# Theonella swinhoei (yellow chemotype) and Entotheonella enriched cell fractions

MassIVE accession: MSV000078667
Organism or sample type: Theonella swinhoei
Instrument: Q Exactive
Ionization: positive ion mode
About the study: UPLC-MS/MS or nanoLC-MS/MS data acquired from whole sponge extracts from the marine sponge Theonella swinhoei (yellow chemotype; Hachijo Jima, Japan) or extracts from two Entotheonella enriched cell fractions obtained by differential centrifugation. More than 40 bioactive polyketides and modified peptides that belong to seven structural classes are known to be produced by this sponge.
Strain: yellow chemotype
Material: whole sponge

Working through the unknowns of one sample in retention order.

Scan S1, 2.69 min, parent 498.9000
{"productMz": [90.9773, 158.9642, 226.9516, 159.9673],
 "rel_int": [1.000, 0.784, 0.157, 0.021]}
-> Reads as salt cluster ion (C7H3O10F6Na6+).

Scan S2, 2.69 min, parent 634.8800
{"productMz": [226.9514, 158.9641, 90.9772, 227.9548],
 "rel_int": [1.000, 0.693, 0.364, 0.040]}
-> Likely inorganic or metal-containing ion.

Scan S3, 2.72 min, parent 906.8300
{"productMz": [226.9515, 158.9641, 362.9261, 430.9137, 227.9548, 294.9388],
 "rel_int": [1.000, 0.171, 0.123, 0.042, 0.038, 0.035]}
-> Reads as salt cluster ion (C13H13O26Na14+).

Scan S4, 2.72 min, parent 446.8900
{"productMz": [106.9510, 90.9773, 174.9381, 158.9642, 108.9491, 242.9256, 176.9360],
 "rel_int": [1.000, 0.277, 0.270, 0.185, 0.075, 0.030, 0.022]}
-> Likely inorganic or metal-containing ion.

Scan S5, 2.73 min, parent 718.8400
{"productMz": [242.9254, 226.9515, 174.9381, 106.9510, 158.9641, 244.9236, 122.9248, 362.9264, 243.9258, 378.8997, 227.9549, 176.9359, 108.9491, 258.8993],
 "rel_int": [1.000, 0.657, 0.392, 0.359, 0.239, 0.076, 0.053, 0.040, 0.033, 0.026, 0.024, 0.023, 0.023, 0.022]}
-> Reads as salt cluster ion (C10H10O20Na10K+).

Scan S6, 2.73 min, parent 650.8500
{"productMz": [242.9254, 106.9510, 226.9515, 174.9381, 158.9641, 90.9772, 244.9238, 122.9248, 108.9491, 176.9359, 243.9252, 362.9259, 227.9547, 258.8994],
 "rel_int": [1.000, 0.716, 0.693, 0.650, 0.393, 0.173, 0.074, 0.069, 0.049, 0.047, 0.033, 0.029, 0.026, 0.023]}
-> Likely inorganic or metal-containing ion.

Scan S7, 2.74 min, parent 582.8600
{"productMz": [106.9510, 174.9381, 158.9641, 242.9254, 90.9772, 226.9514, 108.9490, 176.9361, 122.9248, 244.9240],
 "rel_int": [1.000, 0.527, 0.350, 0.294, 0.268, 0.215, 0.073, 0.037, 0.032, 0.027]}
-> Likely inorganic or metal-containing ion.

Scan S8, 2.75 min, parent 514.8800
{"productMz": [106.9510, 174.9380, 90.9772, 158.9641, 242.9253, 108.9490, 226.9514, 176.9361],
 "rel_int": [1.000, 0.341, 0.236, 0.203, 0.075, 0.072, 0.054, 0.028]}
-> Likely inorganic or metal-containing ion.

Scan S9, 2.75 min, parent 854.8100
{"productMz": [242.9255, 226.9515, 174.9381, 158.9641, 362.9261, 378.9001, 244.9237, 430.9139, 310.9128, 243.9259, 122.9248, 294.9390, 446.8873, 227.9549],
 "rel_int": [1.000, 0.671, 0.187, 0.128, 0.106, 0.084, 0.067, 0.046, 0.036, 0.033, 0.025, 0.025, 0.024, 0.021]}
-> Reads as salt cluster ion (C12H12O24Na12K+).

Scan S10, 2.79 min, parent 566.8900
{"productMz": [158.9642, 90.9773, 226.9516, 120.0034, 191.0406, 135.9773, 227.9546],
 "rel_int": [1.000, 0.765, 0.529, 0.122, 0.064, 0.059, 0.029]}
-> Likely inorganic or metal-containing ion.

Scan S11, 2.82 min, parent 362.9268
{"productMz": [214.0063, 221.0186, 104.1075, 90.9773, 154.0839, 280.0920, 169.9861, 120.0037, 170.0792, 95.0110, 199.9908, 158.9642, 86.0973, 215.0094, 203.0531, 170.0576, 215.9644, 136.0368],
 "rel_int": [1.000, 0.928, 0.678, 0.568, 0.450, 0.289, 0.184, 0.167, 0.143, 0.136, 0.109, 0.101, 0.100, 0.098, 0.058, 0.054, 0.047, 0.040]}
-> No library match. Formula: undetermined. By mass alone: 104.1075 C5H14NO+, 86.0973 C5H12N+.

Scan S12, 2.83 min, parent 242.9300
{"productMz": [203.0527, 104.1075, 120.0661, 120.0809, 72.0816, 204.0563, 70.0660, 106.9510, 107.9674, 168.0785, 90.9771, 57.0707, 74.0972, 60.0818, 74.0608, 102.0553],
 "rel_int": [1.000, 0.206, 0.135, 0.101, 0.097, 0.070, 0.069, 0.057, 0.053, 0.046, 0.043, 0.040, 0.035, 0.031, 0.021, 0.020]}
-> Likely inorganic or metal-containing ion. This scan alone may not settle the call.

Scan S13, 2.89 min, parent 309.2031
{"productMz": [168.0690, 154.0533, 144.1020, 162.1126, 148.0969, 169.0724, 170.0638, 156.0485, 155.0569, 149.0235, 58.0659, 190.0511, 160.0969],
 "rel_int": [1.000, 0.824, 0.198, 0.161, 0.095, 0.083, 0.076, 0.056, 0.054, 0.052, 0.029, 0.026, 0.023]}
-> Ion formula probably C16H30NaO4+. This scan alone may not settle the call. Much of the strong signal is not assigned to this ion.

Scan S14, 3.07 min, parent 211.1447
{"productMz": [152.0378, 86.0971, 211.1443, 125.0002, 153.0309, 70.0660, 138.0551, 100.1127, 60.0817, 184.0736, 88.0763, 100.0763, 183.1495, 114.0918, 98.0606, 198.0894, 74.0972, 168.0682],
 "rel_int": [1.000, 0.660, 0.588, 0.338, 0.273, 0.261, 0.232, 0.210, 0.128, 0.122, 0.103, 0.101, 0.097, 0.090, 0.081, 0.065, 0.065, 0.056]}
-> Ion formula probably C11H19N2O2+.

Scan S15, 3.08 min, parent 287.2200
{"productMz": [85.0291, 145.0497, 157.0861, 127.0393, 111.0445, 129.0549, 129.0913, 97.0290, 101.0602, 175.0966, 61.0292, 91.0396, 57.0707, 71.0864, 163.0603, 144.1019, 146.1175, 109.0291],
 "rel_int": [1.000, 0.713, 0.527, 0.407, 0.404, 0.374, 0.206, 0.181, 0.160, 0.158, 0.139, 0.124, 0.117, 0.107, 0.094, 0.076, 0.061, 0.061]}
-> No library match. Formula: undetermined. By mass alone: 129.0913 C7H13O2+, 85.0291 C4H5O2+, 71.0864 C5H11+, 61.0292 C2H5O2+, 57.0707 C4H9+.

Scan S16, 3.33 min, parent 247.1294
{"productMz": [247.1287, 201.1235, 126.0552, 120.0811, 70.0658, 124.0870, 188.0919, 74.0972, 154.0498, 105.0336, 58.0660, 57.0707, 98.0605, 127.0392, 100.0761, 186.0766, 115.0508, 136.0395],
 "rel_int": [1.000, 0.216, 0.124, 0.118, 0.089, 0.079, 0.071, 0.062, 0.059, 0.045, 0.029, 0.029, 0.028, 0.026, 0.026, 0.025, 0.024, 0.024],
 "annotation": ["C10H19N2O5+ (precursor)", "C9H17N2O3+", "C6H8NO2+", "C8H10N+", "C4H8N+", "", "C8H14NO4+", "C4H12N+", "C7H8NO3+", "C7H5O+", "C3H8N+", "C4H9+", "C5H8NO+", "C6H7O3+", "C5H10NO+", "C8H12NO4+", "C4H7N2O2+", "C7H6NO2+"]}
-> Ion formula probably C10H19N2O5+.

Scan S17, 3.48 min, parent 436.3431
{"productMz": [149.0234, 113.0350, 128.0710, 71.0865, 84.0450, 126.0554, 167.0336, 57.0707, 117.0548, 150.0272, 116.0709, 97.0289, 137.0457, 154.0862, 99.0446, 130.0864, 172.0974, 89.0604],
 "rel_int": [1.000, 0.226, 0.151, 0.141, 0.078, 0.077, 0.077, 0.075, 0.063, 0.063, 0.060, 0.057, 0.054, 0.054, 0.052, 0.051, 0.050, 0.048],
 "annotation": ["C8H5O3+", "", "", "C5H11+", "", "", "C8H7O4+", "C4H9+", "C5H9O3+", "", "", "C5H5O2+", "", "C8H12NO2+", "C5H7O2+", "", "C8H14NO3+", ""]}
-> Ion formula probably C26H46NO4+.
Ranked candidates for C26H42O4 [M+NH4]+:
  Diisononyl phthalate, CC(C)CCCCCCOC(=O)c1ccccc1C(=O)OCCCCCCC(C)C (0.35)
  Dinonyl phthalate, CCCCCCCCCOC(=O)c1ccccc1C(=O)OCCCCCCCCC (0.07)
  Octyl decyl phthalate, CCCCCCCCCCOC(=O)c1ccccc1C(=O)OCCCCCCCC (0.05)
  not listed (0.53)

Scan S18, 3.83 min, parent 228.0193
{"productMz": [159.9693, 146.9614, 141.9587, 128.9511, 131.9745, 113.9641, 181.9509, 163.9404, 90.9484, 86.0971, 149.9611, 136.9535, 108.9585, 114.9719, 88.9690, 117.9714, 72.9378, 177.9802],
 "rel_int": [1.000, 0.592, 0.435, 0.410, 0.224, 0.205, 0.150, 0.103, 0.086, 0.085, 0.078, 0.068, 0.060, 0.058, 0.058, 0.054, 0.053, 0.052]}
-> Likely inorganic or metal-containing ion.

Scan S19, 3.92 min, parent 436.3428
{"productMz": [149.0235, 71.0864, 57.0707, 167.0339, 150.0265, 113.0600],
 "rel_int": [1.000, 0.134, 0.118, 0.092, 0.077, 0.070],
 "annotation": ["C8H5O3+", "C5H11+", "C4H9+", "C8H7O4+", "", "C6H9O2+"]}
-> Likely formula C26H42O4 ([M+NH4]+, ion C26H46NO4+). Class: Benzene and substituted derivatives.
Ranked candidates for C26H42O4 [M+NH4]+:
  Dinonyl phthalate, CCCCCCCCCOC(=O)c1ccccc1C(=O)OCCCCCCCCC (0.11)
  Octyl decyl phthalate, CCCCCCCCCCOC(=O)c1ccccc1C(=O)OCCCCCCCC (0.05)
  1-O-heptyl 2-O-undecyl benzene-1,2-dicarboxylate, CCCCCCCCCCCOC(=O)c1ccccc1C(=O)OCCCCCCC (0.04)
  bis(2-ethylheptyl) benzene-1,2-dicarboxylate, CCCCCC(CC)COC(=O)c1ccccc1C(=O)OCC(CC)CCCCC (0.03)
  not listed (0.77)

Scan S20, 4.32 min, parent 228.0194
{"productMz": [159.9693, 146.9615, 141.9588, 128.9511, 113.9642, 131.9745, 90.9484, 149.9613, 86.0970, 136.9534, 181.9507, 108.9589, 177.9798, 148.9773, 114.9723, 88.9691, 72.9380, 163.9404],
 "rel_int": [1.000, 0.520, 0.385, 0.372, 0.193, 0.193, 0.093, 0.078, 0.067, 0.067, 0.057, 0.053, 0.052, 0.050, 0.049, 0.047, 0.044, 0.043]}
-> Likely inorganic or metal-containing ion.

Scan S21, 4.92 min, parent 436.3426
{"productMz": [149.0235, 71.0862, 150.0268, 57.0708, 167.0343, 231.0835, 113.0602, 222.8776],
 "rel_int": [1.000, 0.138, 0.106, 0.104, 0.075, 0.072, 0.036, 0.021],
 "annotation": ["C8H5O3+", "C5H11+", "", "C4H9+", "C8H7O4+", "", "", ""]}
-> Likely formula C26H42O4 ([M+NH4]+, ion C26H46NO4+).
Ranked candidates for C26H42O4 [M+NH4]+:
  Dinonyl phthalate, CCCCCCCCCOC(=O)c1ccccc1C(=O)OCCCCCCCCC (0.11)
  Octyl decyl phthalate, CCCCCCCCCCOC(=O)c1ccccc1C(=O)OCCCCCCCC (0.05)
  1-O-heptyl 2-O-undecyl benzene-1,2-dicarboxylate, CCCCCCCCCCCOC(=O)c1ccccc1C(=O)OCCCCCCC (0.04)
  bis(2-ethylheptyl) benzene-1,2-dicarboxylate, CCCCCC(CC)COC(=O)c1ccccc1C(=O)OCC(CC)CCCCC (0.03)
  not listed (0.77)

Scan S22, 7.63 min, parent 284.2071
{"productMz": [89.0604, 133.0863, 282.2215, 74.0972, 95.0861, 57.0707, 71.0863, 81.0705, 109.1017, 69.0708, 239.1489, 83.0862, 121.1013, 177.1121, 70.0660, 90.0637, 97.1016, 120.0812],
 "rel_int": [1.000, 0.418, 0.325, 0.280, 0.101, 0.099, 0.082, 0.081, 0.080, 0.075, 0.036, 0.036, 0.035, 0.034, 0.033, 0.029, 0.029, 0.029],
 "annotation": ["C4H9O2+", "C6H13O3+", "", "", "C7H11+", "C4H9+", "C5H11+", "C6H9+", "C8H13+", "C5H9+", "", "", "", "", "", "", "", ""]}
-> Ion formula probably C12H30NO6+.

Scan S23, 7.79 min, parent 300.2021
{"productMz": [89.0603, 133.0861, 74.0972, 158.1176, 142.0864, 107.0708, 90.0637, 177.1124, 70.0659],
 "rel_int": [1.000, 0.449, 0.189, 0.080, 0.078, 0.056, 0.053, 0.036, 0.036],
 "annotation": ["C4H9O2+ (piece *CCOCCO)", "C6H13O3+ (piece *CCOCCOCCO)", "", "C8H16NO2+", "", "C4H11O3+ (piece *OCCOCCO)", "", "", ""]}
-> [M+NH4]+ of C12H26O7, probably Hexaethylene glycol, OCCOCCOCCOCCOCCOCCO. Class: Organooxygen compounds.
Ranked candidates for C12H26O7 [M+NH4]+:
  Hexaethylene glycol, OCCOCCOCCOCCOCCOCCO (0.89)
  not listed (0.11)

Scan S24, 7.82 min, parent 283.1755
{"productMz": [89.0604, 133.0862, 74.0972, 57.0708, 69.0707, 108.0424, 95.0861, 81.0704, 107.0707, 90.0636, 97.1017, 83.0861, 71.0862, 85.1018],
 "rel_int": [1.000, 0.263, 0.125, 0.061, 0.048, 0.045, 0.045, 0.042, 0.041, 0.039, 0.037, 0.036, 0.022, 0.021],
 "annotation": ["C4H9O2+ (piece *CCOCCO)", "C6H13O3+ (piece *CCOCCOCCO)", "", "C4H9+", "C5H9+", "", "C7H11+", "C6H9+", "C4H11O3+ (piece *OCCOCCO)", "", "", "", "", ""]}
-> [M+H]+ of C12H26O7, probably Hexaethylene glycol, OCCOCCOCCOCCOCCOCCO. Class: Organooxygen compounds.
Ranked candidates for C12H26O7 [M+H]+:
  Hexaethylene glycol, OCCOCCOCCOCCOCCOCCO (0.90)
  not listed (0.10)

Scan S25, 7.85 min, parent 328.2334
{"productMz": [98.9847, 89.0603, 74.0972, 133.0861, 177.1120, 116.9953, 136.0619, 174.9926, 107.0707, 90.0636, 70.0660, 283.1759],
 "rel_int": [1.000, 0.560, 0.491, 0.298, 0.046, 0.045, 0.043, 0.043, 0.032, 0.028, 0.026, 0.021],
 "annotation": ["", "C4H9O2+", "", "C6H13O3+", "C8H17O4+", "", "", "", "", "", "", ""]}
-> Ion formula probably C14H34NO7+.
